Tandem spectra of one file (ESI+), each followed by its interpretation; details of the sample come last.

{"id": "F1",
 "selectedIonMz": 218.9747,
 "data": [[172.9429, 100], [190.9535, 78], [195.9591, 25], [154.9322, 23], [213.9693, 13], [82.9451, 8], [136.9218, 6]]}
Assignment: Reads as inorganic or metal-containing ion.

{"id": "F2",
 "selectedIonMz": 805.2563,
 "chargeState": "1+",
 "data": [[178.0501, 100, "C9H8NO3+"], [277.1183, 42, "C14H17N2O4+"], [498.1508, 23, "C24H24N3O9+"], [638.1982, 17, "C31H32N3O12+"], [417.1656, 16], [318.0973, 16, "C16H16NO6+"]]}
Assignment: Tentative composition C39H41N4O15+.

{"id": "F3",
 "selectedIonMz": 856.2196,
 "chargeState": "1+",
 "data": [[178.0501, 100, "C9H8NO3+"], [468.1290, 98, "C24H22NO9+"], [371.0873, 24], [329.0894, 22, "C17H15NO6+•"], [399.0823, 21], [328.0815, 16, "C17H14NO6+"], [549.1144, 9, "C27H21N2O11+"], [689.1606, 9, "C34H29N2O14+"], [233.0557, 8, "C11H9N2O4+"], [716.1688, 4], [312.0622, 4, "C15H10N3O5+"]]}
Assignment: Tentative composition C42H38N3O17+.

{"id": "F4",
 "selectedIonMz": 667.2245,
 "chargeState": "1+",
 "data": [[387.0826, 100, "C18H15N2O8+"], [86.0965, 92, "C5H12N+"], [262.1076, 87, "C14H16NO4+"], [290.1022, 76, "C15H16NO5+"], [166.0499, 34, "C8H8NO3+"], [500.1665, 26, "C24H26N3O9+"], [206.0451, 21, "C10H8NO4+"], [194.0453, 15, "C9H8NO4+"], [234.1125, 8, "C13H16NO3+"], [370.0573, 8, "C18H12NO8+"], [307.1284, 7, "C15H19N2O5+"], [279.1345, 7, "C14H19N2O4+"], [151.0391, 5, "C8H7O3+"], [248.0922, 5, "C13H14NO4+"]]}
Assignment: Ion C32H35N4O12+, likely [M+H]+ of C32H34N4O12; structure open.
Candidates for C32H34N4O12 [M+H]+, with the chance of each: CC(C)CC(N)C(=O)NC(=Cc1cc(O)c(O)c(O)c1)C(=O)NC(=Cc1cc(O)c(O)c(O)c1)C(=O)NC=Cc1cc(O)c(O)c(O)c1 (in silico) (18%); not listed (82%)

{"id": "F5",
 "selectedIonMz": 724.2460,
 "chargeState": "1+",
 "data": [[143.1182, 100, "C7H15N2O+"], [387.0823, 89], [86.0965, 66, "C5H12N+"], [364.1504, 21, "C17H22N3O6+"], [166.0500, 12, "C8H8NO3+"], [171.1129, 10, "C8H15N2O2+"], [290.1024, 9, "C15H16NO5+"], [369.0719, 6, "C18H13N2O7+"], [370.0560, 6, "C18H12NO8+"], [194.0452, 5, "C9H8NO4+"], [293.1497, 4, "C15H21N2O4+"]]}
Assignment: Ion C34H38N5O13+, likely [M+H]+ of C34H37N5O13; structure open.
Candidates for C34H37N5O13 [M+H]+, with the chance of each: CC(C)CC(NC(=O)CN)C(=O)NC(=Cc1cc(O)c(O)c(O)c1)C(=O)NC(=Cc1cc(O)c(O)c(O)c1)C(=O)NC=Cc1cc(O)c(O)c(O)c1 (in silico) (11%); not listed (89%)

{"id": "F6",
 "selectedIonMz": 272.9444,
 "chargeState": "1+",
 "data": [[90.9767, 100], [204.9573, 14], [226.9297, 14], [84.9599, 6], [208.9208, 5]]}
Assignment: Reads as inorganic or metal-containing ion.

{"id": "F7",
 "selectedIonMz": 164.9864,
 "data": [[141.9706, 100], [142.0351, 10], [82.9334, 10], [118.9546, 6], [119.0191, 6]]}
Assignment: Reads as inorganic or metal-containing ion.

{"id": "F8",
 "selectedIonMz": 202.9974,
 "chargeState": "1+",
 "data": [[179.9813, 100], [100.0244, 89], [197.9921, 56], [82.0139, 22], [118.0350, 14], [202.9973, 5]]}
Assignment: Likely magnesium adduct ion: MgC4H7N2O4S+.

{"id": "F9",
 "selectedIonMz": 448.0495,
 "data": [[237.0023, 100, "C10H10BrN2+"], [207.9760, 64, "C9H7BrN+"], [158.0839, 48, "C10H10N2+•"], [264.9975, 19, "C11H10BrN2O+"], [194.0453, 18, "C9H8NO4+"], [247.9706, 15, "C11H7BrNO+"], [139.0393, 14, "C7H7O3+"], [385.0187, 14, "C18H14BrN2O3+ (CH5NO2 lost)"], [239.0003, 13], [209.9918, 13, "C9H9BrN+"], [169.0524, 12, "C11H7NO+•"], [167.0341, 11, "C8H7O4+"], [209.9735, 10], [221.9913, 9, "C10H9BrN+"]]}
Assignment: Tentative composition C19H19BrN3O5+.

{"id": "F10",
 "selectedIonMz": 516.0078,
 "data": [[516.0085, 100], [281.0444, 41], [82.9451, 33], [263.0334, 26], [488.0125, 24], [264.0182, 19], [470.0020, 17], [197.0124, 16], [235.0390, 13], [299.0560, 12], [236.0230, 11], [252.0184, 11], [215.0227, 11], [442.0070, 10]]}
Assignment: Reads as metal adduct ion.

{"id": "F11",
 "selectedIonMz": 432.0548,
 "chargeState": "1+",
 "data": [[207.9759, 100, "C9H7BrN+"], [237.0022, 96, "C10H10BrN2+"], [158.0838, 45, "C10H10N2+•"], [209.9916, 25, "C9H9BrN+"], [247.9705, 21, "C11H7BrNO+"], [208.0605, 18, "C10H10NO4+"], [178.0500, 18, "C9H8NO3+"], [195.0768, 16, "C9H11N2O3+"], [168.0656, 11, "C8H10NO3+"], [143.0732, 10], [221.9913, 9, "C10H9BrN+"], [131.0732, 9], [169.0522, 9], [209.9734, 8]]}
Assignment: Tentatively Clionamide, NC(Cc1c[nH]c2cc(Br)ccc12)C(=O)NC=Cc1cc(O)c(O)c(O)c1 (C19H18BrN3O4, [M+H]+). Likely class: Indoles and derivatives.
Candidates for C19H18BrN3O4 [M+H]+, with the chance of each: Clionamide, NC(Cc1c[nH]c2cc(Br)ccc12)C(=O)NC=Cc1cc(O)c(O)c(O)c1 (67%); not listed (33%)

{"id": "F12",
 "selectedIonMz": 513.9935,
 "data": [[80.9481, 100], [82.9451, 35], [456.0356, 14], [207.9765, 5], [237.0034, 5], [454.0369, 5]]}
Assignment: Reads as inorganic or metal-containing ion.

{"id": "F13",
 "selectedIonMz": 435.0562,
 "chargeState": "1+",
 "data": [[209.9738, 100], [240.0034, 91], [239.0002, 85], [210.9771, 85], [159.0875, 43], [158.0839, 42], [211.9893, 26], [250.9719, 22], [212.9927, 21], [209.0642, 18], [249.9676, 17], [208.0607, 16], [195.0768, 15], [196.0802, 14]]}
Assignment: Not annotated.

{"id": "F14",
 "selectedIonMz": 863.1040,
 "data": [[207.9760, 100, "C9H7BrN+"], [237.0023, 84, "C10H10BrN2+"], [432.0553, 33], [208.0607, 25, "C10H10NO4+"], [158.0839, 21, "C10H10N2+•"], [209.9914, 20, "C9H9BrN+"], [247.9706, 16, "C11H7BrNO+"], [195.0769, 16, "C9H11N2O3+"], [415.0288, 12, "C19H16BrN2O4+"], [168.0656, 9, "C8H10NO3+"], [178.0500, 9, "C9H8NO3+"], [221.9915, 8, "C10H9BrN+"], [387.0339, 7], [370.0075, 7, "C18H13BrNO3+"]]}
Assignment: Tentative composition C38H37Br2N6O8+.
Candidates for C19H18BrN3O4 [2M+H]+, with the chance of each: Clionamide, NC(Cc1c[nH]c2cc(Br)ccc12)C(=O)NC=Cc1cc(O)c(O)c(O)c1 (30%); not listed (70%)

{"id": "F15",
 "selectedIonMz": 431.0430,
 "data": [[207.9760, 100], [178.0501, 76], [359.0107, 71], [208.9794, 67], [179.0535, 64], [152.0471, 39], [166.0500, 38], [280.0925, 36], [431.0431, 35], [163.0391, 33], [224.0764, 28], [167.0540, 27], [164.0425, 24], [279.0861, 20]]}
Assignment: Ion C19H17BrN3O4+, likely [M+H]+ of C19H16BrN3O4; structure open. What was isolated is the M+1 isotope of that ion.

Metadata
Mass spectrometer: Q Exactive
Preparation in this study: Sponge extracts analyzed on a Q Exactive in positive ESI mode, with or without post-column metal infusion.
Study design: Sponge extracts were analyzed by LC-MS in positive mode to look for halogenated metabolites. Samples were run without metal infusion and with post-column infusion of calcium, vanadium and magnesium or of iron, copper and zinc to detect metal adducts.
Material: sponge extract
Method: positive mode, V/Ca/Mg infusion
Dataset: 06102022 QE pos-mode
Repository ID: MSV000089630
